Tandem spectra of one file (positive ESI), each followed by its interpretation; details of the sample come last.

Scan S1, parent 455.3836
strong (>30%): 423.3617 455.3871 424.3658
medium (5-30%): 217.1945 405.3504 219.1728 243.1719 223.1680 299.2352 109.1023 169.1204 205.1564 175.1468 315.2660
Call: Formula candidates: C26H51N2O4+ 0.64; C31H51O2+ 0.25. If right, neutral C26H50N2O4, [M+H]+. Under C26H51N2O4+: main product ions: 423.3617 C25H47N2O3+, 405.3504 C25H45N2O2+, 315.2660 C17H35N2O3+, 299.2352 C16H31N2O3+, 223.1680 C14H23O2+, 219.1728 C15H23O+, 217.1945 C16H25+, 169.1204 C10H17O2+, 109.1023 C8H13+. Retention 9.6 min.

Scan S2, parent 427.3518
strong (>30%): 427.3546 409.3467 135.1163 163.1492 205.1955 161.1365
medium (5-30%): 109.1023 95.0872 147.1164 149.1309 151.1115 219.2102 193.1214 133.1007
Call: Tentative composition C29H47O2+. A better scan would help confirm this. Retention 9.9 min.
Annotated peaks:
m/z 95.0872 C7H11+
m/z 109.1023 C8H13+
m/z 133.1007 C10H13+
m/z 147.1164 C11H15+
m/z 151.1115 C10H15O+
m/z 193.1214 C12H17O2+
m/z 205.1955 C15H25+
m/z 219.2102 C16H27+
m/z 409.3467 C29H45O+ (H2O lost)
m/z 427.3546 precursor

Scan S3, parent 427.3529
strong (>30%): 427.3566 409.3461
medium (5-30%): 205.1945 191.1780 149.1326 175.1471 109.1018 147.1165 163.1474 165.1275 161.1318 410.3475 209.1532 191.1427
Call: Tentative composition C29H47O2+. Retention 9.8 min.
Annotated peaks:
m/z 109.1018 C8H13+
m/z 147.1165 C11H15+
m/z 165.1275 C11H17O+
m/z 191.1427 C13H19O+
m/z 205.1945 C15H25+
m/z 209.1532 C13H21O2+
m/z 409.3461 C29H45O+ (H2O lost)
m/z 427.3566 precursor

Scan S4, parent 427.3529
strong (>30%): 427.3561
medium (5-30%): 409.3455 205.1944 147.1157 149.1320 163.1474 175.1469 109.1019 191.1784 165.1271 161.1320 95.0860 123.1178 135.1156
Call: Tentative composition C29H47O2+. Retention 9.8 min.
Annotated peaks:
m/z 95.0860 C7H11+
m/z 109.1019 C8H13+
m/z 147.1157 C11H15+
m/z 165.1271 C11H17O+
m/z 205.1944 C15H25+
m/z 409.3455 C29H45O+ (H2O lost)
m/z 427.3561 precursor

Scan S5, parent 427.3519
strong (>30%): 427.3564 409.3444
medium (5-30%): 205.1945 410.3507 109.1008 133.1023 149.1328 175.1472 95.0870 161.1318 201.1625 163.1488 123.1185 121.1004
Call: Tentative composition C29H47O2+. Retention 9.8 min.
Annotated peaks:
m/z 95.0870 C7H11+
m/z 109.1008 C8H13+
m/z 133.1023 C10H13+
m/z 201.1625 C15H21+
m/z 205.1945 C15H25+
m/z 409.3444 C29H45O+ (H2O lost)
m/z 427.3564 precursor

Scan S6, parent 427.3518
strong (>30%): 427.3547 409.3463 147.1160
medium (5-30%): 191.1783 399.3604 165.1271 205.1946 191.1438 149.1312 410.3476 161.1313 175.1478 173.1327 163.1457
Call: Tentative composition C29H47O2+. A better scan would help confirm this. Retention 10.0 min.
Annotated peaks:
m/z 147.1160 C11H15+
m/z 165.1271 C11H17O+
m/z 173.1327 C13H17+
m/z 191.1438 C13H19O+
m/z 205.1946 C15H25+
m/z 399.3604 C28H47O+ (CO lost)
m/z 409.3463 C29H45O+ (H2O lost)
m/z 427.3547 precursor

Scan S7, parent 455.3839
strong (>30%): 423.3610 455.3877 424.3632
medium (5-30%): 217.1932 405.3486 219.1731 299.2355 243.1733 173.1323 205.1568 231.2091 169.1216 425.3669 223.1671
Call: Formula candidates: C26H51N2O4+ 0.55. If right, neutral C26H50N2O4, [M+H]+. Under C26H51N2O4+: assigned ions: 423.3610 C25H47N2O3+, 405.3486 C25H45N2O2+, 299.2355 C16H31N2O3+, 243.1733 C17H23O+, 231.2091 C17H27+, 219.1731 C15H23O+, 217.1932 C16H25+, 205.1568 C14H21O+, 173.1323 C13H17+, 169.1216 C10H17O2+. Retention 9.6 min.

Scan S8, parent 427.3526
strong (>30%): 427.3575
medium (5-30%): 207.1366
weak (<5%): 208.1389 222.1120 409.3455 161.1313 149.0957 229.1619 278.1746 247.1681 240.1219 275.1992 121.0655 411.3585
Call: Tentative composition C29H47O2+. A better scan would help confirm this. Retention 9.7 min.
Annotated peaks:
m/z 121.0655 C8H9O+
m/z 149.0957 C10H13O+
m/z 207.1366 C13H19O2+
m/z 247.1681 C16H23O2+
m/z 275.1992 C18H27O2+
m/z 409.3455 C29H45O+ (H2O lost)
m/z 427.3575 precursor

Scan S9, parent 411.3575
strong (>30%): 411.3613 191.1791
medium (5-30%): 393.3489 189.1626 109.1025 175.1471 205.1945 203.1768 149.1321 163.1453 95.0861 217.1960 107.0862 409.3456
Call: Ion C29H47O+, likely [M+H]+ of C29H46O; structure open. A better scan would help confirm this. Retention 9.7 min.
Annotated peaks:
m/z 95.0861 C7H11+
m/z 107.0862 C8H11+
m/z 109.1025 C8H13+
m/z 189.1626 C14H21+
m/z 203.1768 C15H23+
m/z 205.1945 C15H25+
m/z 217.1960 C16H25+
m/z 393.3489 C29H45+ (H2O lost)
m/z 411.3613 precursor
Ranked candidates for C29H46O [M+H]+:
CC1(C)CCC2CCC3(C)C(=CCC4C5(C)CCC(=O)C(C)(C)C5CCC43C)C2C1 (24%)
other (76%)

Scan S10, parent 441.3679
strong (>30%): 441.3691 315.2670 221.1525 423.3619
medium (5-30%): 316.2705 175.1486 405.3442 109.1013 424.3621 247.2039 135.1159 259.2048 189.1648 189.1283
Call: Tentative composition C30H49O2+. A better scan would help confirm this. Retention 9.6 min.
Annotated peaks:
m/z 109.1013 C8H13+
m/z 189.1283 C13H17O+
m/z 189.1648 C14H21+
m/z 221.1525 C14H21O2+
m/z 247.2039 C17H27O+
m/z 259.2048 C18H27O+
m/z 315.2670 C22H35O+
m/z 423.3619 C30H47O+ (H2O lost)
m/z 441.3691 precursor
Ranked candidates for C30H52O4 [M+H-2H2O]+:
Protopanaxatriol, CC(C)=CCCC(C)(O)C1CCC2(C)C1C(O)CC1C3(C)CCC(O)C(C)(C)C3C(O)CC12C (30%)
other (70%)

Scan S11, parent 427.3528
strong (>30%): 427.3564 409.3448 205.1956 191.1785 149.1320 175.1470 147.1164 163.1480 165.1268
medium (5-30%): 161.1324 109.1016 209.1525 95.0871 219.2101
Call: Tentative composition C29H47O2+. Retention 9.8 min.
Annotated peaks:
m/z 95.0871 C7H11+
m/z 109.1016 C8H13+
m/z 147.1164 C11H15+
m/z 165.1268 C11H17O+
m/z 205.1956 C15H25+
m/z 209.1525 C13H21O2+
m/z 219.2101 C16H27+
m/z 409.3448 C29H45O+ (H2O lost)
m/z 427.3564 precursor

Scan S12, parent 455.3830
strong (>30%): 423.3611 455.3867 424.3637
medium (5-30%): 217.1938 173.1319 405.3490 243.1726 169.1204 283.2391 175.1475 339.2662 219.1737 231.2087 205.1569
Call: Formula candidates: C26H51N2O4+ 0.61. If right, neutral C26H50N2O4, [M+H]+. Under C26H51N2O4+: peaks explained: 423.3611 C25H47N2O3+, 405.3490 C25H45N2O2+, 339.2662 C19H35N2O3+, 283.2391 C16H31N2O2+, 219.1737 C15H23O+, 217.1938 C16H25+, 205.1569 C14H21O+, 173.1319 C13H17+, 169.1204 C10H17O2+. Retention 9.6 min.

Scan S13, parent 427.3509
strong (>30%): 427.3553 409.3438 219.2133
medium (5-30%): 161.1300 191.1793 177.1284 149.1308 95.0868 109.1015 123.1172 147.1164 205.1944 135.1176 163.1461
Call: By mass alone: 109.1015 C8H13+, 95.0868 C7H11+. Retention 9.9 min.

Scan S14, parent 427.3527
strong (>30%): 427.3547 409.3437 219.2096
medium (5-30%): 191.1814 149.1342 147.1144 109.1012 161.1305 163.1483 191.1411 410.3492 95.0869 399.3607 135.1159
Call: Tentative composition C29H47O2+. A better scan would help confirm this. Retention 9.9 min.
Annotated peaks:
m/z 95.0869 C7H11+
m/z 109.1012 C8H13+
m/z 191.1411 C13H19O+
m/z 219.2096 C16H27+
m/z 399.3607 C28H47O+ (CO lost)
m/z 409.3437 C29H45O+ (H2O lost)
m/z 427.3547 precursor

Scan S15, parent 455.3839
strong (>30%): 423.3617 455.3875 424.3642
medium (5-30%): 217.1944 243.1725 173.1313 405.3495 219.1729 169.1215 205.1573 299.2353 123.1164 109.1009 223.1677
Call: Formula candidates: C26H51N2O4+ 0.64; C31H51O2+ 0.15. If right, neutral C26H50N2O4, [M+H]+. Under C26H51N2O4+: assigned ions: 423.3617 C25H47N2O3+, 405.3495 C25H45N2O2+, 299.2353 C16H31N2O3+, 223.1677 C14H23O2+, 219.1729 C15H23O+, 217.1944 C16H25+, 205.1573 C14H21O+, 173.1313 C13H17+, 169.1215 C10H17O2+, 109.1009 C8H13+. Retention 9.6 min.

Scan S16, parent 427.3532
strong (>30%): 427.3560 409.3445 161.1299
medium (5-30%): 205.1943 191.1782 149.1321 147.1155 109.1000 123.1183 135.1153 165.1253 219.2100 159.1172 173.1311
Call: Tentative composition C29H47O2+. A better scan would help confirm this. Retention 9.9 min.
Annotated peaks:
m/z 109.1000 C8H13+
m/z 147.1155 C11H15+
m/z 159.1172 C12H15+
m/z 165.1253 C11H17O+
m/z 173.1311 C13H17+
m/z 205.1943 C15H25+
m/z 219.2100 C16H27+
m/z 409.3445 C29H45O+ (H2O lost)
m/z 427.3560 precursor

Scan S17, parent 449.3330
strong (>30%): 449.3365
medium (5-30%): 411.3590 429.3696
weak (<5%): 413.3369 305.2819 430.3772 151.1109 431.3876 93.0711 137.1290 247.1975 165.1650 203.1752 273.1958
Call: By mass alone: 165.1650 C12H21+, 93.0711 C7H9+. Retention 9.7 min.

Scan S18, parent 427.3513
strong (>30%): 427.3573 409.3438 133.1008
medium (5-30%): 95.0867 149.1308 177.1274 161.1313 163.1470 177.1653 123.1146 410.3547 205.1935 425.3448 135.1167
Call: Formula candidates: C24H47N2O4+ 0.87. If right, neutral C24H46N2O4, [M+H]+. Under C24H47N2O4+: fragments: 409.3438 C24H45N2O3+, 205.1935 C15H25+, 177.1653 C13H21+, 177.1274 C12H17O+, 133.1008 C10H13+, 95.0867 C7H11+. Retention 9.9 min.

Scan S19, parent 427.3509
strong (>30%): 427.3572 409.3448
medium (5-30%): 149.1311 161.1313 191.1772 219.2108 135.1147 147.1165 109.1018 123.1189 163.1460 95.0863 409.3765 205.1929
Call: Tentative composition C29H47O2+. Retention 9.9 min.
Annotated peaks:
m/z 95.0863 C7H11+
m/z 109.1018 C8H13+
m/z 147.1165 C11H15+
m/z 205.1929 C15H25+
m/z 219.2108 C16H27+
m/z 409.3448 C29H45O+ (H2O lost)
m/z 427.3572 precursor

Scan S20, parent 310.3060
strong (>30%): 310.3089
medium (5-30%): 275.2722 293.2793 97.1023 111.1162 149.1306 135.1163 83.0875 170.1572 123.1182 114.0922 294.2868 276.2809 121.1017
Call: Mass differences fit NH3 to 293.2793. By mass alone: 97.1023 C7H13+. Retention 9.8 min.

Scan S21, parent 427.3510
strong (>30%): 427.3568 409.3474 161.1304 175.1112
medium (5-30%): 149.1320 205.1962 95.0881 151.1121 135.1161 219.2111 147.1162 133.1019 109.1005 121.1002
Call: Tentative composition C29H47O2+. Retention 9.9 min.
Annotated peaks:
m/z 109.1005 C8H13+
m/z 133.1019 C10H13+
m/z 147.1162 C11H15+
m/z 151.1121 C10H15O+
m/z 175.1112 C12H15O+
m/z 205.1962 C15H25+
m/z 219.2111 C16H27+
m/z 409.3474 C29H45O+ (H2O lost)
m/z 427.3568 precursor

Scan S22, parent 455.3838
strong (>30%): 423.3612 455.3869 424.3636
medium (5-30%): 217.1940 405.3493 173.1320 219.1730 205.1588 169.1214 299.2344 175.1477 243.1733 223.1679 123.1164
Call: Formula candidates: C26H51N2O4+ 0.66. If right, neutral C26H50N2O4, [M+H]+. Under C26H51N2O4+: main product ions: 423.3612 C25H47N2O3+, 405.3493 C25H45N2O2+, 299.2344 C16H31N2O3+, 243.1733 C17H23O+, 223.1679 C14H23O2+, 219.1730 C15H23O+, 217.1940 C16H25+, 205.1588 C14H21O+, 173.1320 C13H17+, 169.1214 C10H17O2+. Retention 9.6 min.

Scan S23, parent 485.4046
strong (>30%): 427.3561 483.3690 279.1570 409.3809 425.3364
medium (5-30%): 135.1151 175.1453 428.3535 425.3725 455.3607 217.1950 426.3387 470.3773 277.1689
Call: Not annotated. Retention 9.7 min.

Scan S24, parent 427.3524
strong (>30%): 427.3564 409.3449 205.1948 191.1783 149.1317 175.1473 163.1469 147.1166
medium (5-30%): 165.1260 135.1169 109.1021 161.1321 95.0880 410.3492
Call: Tentative composition C29H47O2+. Retention 9.8 min.
Annotated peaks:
m/z 109.1021 C8H13+
m/z 147.1166 C11H15+
m/z 165.1260 C11H17O+
m/z 205.1948 C15H25+
m/z 409.3449 C29H45O+ (H2O lost)
m/z 427.3564 precursor

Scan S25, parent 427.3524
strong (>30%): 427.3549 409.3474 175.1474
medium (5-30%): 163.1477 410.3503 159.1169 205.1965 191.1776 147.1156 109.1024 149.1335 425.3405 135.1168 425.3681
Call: Tentative composition C29H47O2+. A better scan would help confirm this. Retention 9.9 min.
Annotated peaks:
m/z 109.1024 C8H13+
m/z 147.1156 C11H15+
m/z 159.1169 C12H15+
m/z 205.1965 C15H25+
m/z 409.3474 C29H45O+ (H2O lost)
m/z 427.3549 precursor

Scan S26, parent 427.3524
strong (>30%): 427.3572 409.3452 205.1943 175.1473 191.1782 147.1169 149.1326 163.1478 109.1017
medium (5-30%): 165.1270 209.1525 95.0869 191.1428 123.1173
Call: Tentative composition C29H47O2+. Retention 9.8 min.
Annotated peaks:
m/z 95.0869 C7H11+
m/z 109.1017 C8H13+
m/z 147.1169 C11H15+
m/z 165.1270 C11H17O+
m/z 191.1428 C13H19O+
m/z 205.1943 C15H25+
m/z 209.1525 C13H21O2+
m/z 409.3452 C29H45O+ (H2O lost)
m/z 427.3572 precursor

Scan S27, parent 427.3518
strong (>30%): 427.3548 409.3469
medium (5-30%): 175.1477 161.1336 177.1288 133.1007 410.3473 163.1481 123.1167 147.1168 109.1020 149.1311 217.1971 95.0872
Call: Tentative composition C29H47O2+. A better scan would help confirm this. Retention 9.9 min.
Annotated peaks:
m/z 95.0872 C7H11+
m/z 109.1020 C8H13+
m/z 133.1007 C10H13+
m/z 147.1168 C11H15+
m/z 177.1288 C12H17O+
m/z 217.1971 C16H25+
m/z 409.3469 C29H45O+ (H2O lost)
m/z 427.3548 precursor

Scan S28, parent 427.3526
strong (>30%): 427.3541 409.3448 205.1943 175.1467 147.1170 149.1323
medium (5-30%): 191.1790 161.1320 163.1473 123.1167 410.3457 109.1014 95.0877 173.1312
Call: Tentative composition C29H47O2+. Retention 9.8 min.
Annotated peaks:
m/z 109.1014 C8H13+
m/z 147.1170 C11H15+
m/z 173.1312 C13H17+
m/z 205.1943 C15H25+
m/z 409.3448 C29H45O+ (H2O lost)
m/z 427.3541 precursor

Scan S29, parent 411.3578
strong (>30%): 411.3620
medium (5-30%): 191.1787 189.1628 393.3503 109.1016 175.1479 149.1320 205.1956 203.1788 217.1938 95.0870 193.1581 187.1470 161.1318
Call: Ion C29H47O+, likely [M+H]+ of C29H46O; structure open. Likely class: Prenol lipids. Retention 9.8 min.
Annotated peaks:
m/z 95.0870 C7H11+
m/z 109.1016 C8H13+
m/z 187.1470 C14H19+
m/z 189.1628 C14H21+
m/z 193.1581 C13H21O+
m/z 203.1788 C15H23+
m/z 205.1956 C15H25+
m/z 217.1938 C16H25+
m/z 393.3503 C29H45+ (H2O lost)
m/z 411.3620 precursor
Ranked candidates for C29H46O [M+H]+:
CC1(C)CCC2CCC3(C)C(=CCC4C5(C)CCC(=O)C(C)(C)C5CCC43C)C2C1 (15%)
CC1CCC2(C)CCC3(C)C(=CCC4C5(C)CCC(=O)C(C)C5CCC43C)C2C1C (3%)
other (82%)

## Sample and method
Source given for the study: eudicotyledons
MS platform: Maxis II q-TOF
Preparation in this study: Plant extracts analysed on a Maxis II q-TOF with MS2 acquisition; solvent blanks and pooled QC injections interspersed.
Study: Various plant parts
Tags: Euphorbia, LC-MS
